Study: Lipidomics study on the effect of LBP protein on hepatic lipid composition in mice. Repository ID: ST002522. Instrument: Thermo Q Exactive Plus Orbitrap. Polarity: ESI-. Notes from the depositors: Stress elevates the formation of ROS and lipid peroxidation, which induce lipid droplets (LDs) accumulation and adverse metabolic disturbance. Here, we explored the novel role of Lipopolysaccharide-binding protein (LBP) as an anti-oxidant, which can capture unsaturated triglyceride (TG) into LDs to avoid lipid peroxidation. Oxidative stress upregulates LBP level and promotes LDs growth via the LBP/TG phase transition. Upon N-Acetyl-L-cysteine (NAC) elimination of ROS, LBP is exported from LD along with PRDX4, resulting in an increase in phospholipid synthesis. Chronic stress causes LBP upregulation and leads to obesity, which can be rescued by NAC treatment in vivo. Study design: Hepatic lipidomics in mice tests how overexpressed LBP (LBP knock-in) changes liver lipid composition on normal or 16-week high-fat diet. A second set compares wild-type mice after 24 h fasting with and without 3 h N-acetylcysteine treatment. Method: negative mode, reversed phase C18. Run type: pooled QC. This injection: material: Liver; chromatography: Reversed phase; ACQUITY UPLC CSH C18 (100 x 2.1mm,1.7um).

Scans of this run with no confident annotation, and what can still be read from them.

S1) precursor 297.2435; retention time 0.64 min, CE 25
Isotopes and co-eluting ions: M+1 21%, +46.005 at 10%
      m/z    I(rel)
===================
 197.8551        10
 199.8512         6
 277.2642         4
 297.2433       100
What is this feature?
Best ion formula, uncertain: C18H33O3-.

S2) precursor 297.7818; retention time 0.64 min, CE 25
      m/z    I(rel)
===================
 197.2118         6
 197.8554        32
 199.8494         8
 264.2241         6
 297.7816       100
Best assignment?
Reads as inorganic or metal-containing ion. Confidence 0.65.

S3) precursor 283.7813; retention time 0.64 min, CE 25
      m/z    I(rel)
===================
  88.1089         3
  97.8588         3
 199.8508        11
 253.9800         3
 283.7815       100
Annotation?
Reads as inorganic or metal-containing ion. Confidence 0.65.

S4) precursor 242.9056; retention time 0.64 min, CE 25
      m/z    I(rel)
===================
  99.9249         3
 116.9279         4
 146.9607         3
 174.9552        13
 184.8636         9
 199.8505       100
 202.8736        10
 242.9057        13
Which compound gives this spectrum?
Reads as inorganic or metal-containing ion. Confidence 0.80.

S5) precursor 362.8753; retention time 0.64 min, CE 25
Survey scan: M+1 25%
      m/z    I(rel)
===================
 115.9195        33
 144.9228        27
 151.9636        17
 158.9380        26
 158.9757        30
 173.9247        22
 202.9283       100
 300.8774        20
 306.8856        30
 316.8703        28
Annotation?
Reads as inorganic or metal-containing ion. Confidence 0.80.

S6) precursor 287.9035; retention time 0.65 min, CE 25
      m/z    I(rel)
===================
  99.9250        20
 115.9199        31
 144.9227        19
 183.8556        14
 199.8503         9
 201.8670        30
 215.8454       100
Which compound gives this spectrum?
Reads as inorganic or metal-containing ion. Confidence 0.80.

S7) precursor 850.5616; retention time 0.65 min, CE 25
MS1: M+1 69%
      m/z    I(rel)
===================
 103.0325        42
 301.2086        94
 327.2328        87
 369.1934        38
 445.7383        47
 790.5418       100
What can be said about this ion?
Best ion formula, uncertain: C47H81NO10P-. Class: Glycerophospholipids. Confidence 0.71.
Annotated peaks: m/z 369.1934 C22H27NO4-•; m/z 327.2328 C22H31O2-

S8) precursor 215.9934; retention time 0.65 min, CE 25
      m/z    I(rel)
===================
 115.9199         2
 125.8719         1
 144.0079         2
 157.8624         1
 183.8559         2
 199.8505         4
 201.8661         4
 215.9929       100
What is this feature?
Reads as inorganic or metal-containing ion. Confidence 0.80. The spectrum may be mixed.
